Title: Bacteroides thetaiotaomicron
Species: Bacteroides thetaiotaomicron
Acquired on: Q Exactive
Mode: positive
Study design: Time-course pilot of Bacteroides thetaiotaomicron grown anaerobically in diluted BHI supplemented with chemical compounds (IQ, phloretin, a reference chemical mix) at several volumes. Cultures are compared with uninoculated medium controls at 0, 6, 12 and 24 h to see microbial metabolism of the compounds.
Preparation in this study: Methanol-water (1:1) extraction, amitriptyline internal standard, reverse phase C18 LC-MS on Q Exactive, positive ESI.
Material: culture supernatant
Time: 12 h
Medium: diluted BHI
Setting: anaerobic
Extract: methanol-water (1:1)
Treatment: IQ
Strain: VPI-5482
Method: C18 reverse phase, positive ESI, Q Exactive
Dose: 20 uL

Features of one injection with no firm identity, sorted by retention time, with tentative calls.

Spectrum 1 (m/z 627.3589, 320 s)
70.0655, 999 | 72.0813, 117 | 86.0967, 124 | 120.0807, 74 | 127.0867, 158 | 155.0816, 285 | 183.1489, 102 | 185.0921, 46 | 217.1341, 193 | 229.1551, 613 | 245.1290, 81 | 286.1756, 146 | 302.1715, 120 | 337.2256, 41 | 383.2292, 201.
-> Low-mass fragments fit 155.0816 C7H11N2O2+, 127.0867 C6H11N2O+, 120.0807 C8H10N+, 86.0967 C5H12N+, 72.0813 C4H10N+, 70.0655 C4H8N+. Possible markers: 70.0655 (proline immonium).

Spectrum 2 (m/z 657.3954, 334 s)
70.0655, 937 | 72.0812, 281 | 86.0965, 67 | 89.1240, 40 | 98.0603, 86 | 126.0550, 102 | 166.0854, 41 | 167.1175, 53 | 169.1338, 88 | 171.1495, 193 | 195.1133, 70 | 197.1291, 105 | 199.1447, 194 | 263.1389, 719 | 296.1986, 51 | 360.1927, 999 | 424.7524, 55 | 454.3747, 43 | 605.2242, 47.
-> [M+H]+ of C34H52N6O7; probably CC(C)C(N)C(=O)NC(C(=O)NC(C(=O)N1CCCC1C(=O)N1CCCC1C(=O)NC(Cc1ccccc1)C(=O)O)C(C)C)C(C)C or a near isomer. Class: Polypeptides. (p = 0.73).
Candidates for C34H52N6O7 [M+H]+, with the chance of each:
- CC(C)C(N)C(=O)NC(C(=O)NC(C(=O)N1CCCC1C(=O)N1CCCC1C(=O)NC(Cc1ccccc1)C(=O)O)C(C)C)C(C)C (0.73)
- something else (0.27)
Fragment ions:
- m/z 454.3747 C24H48N5O3+
- m/z 360.1927 C19H26N3O4+
- m/z 263.1389 C14H19N2O3+
- m/z 199.1447 C10H19N2O2+
- m/z 197.1291 C10H17N2O2+
- m/z 195.1133 C10H15N2O2+
- m/z 171.1495 C9H19N2O+
- m/z 169.1338 C9H17N2O+
- m/z 167.1175 C9H15N2O+
- m/z 126.0550 C6H8NO2+
- m/z 98.0603 C5H8NO+
- m/z 86.0965 C5H12N+
- m/z 72.0812 C4H10N+
- m/z 70.0655 C4H8N+

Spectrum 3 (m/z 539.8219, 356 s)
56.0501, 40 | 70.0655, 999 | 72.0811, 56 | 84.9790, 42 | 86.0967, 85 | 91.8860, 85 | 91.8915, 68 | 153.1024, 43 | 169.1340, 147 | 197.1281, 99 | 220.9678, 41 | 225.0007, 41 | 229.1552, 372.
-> Low-mass fragments fit 169.1340 C9H17N2O+, 86.0967 C5H12N+, 72.0811 C4H10N+, 70.0655 C4H8N+. Possible markers: 70.0655 (proline immonium).

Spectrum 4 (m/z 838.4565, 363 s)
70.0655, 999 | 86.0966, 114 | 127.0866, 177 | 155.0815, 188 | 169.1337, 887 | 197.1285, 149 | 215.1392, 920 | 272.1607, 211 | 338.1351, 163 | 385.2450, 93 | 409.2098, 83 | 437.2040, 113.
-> Low-mass fragments fit 169.1337 C9H17N2O+, 155.0815 C7H11N2O2+, 127.0866 C6H11N2O+, 86.0966 C5H12N+, 70.0655 C4H8N+. Possible markers: 70.0655 (proline immonium).

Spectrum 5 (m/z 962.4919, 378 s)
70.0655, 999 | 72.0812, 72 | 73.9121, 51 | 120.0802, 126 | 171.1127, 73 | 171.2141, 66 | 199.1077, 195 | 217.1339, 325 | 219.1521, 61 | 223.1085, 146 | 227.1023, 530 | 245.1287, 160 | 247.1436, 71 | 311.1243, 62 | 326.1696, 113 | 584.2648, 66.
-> Low-mass fragments fit 171.1127 C8H15N2O2+, 72.0812 C4H10N+, 70.0655 C4H8N+. Possible markers: 70.0655 (proline immonium).

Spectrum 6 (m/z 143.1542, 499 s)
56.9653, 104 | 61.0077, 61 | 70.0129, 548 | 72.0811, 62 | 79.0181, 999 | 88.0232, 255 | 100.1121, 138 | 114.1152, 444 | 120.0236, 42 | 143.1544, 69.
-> Best ion formula, uncertain: C8H19N2+. This scan alone may not settle the call. Some main peaks are unassigned, so the spectrum may be mixed.

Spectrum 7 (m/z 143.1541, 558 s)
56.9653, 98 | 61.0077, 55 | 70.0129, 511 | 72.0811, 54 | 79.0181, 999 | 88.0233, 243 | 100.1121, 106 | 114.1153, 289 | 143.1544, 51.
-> Best ion formula, uncertain: C8H19N2+. The call may need more than this one scan. Some main peaks are unassigned, so the spectrum may be mixed.

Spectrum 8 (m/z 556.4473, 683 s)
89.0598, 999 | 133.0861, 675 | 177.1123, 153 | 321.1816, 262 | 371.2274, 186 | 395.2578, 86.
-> Low-mass fragments fit 133.0861 C6H13O3+, 89.0598 C4H9O2+. Possible markers: 133.0861 (polyethylene glycol unit), 89.0598 (polyethylene glycol unit).

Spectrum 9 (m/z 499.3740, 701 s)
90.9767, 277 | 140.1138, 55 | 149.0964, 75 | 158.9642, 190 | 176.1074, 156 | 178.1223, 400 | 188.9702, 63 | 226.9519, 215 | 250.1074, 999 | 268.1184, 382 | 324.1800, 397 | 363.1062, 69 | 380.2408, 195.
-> Low-mass fragments fit 149.0964 C10H13O+. Formula candidates: C27H51N2O6+ 0.30.

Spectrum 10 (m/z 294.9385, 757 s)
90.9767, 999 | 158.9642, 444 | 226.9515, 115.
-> Likely inorganic or metal-containing ion. (p = 0.80)

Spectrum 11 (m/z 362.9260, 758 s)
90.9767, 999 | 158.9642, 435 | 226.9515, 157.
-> Likely inorganic or metal-containing ion. (p = 0.80)

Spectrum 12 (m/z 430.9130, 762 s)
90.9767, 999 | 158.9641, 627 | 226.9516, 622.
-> Likely salt cluster ion: C6H6O12Na7+. (p = 0.84)

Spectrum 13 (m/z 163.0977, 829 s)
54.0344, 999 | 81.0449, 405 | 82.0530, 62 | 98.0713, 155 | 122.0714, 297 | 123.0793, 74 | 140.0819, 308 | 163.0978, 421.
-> C8H11N4+; most likely C8H10N4 as [M+H]+. No structure assigned. (p = 0.89).
Fragment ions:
- m/z 163.0978 C8H11N4+ (precursor)
- m/z 122.0714 C6H8N3+
- m/z 98.0713 C4H8N3+
- m/z 81.0449 C4H5N2+
- m/z 54.0344 C3H4N+

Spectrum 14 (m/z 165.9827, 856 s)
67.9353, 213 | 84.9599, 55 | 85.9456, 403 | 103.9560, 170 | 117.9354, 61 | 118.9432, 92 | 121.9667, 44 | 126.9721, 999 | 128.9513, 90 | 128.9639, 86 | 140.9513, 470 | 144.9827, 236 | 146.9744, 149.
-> Likely inorganic or metal-containing ion. (p = 0.80)

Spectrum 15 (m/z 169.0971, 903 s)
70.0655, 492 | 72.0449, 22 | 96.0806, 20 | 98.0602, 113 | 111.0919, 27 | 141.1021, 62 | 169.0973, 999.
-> Tentatively Cyclo(-Ala-Pro), CC1N=C(O)C2CCCN2C1=O or a related isomer (C8H12N2O2, [M+H]+). Class: Carboxylic acids and derivatives. (p = 0.52).
Candidates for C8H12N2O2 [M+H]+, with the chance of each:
- Cyclo(-Ala-Pro), CC1N=C(O)C2CCCN2C1=O (0.41)
- something else (0.59)
Fragment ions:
- m/z 169.0973 C8H13N2O2+ (precursor)
- m/z 141.1021 C7H13N2O+
- m/z 111.0919 C6H11N2+
- m/z 98.0602 C5H8NO+
- m/z 96.0806 C6H10N+
- m/z 72.0449 C3H6NO+
- m/z 70.0655 C4H8N+
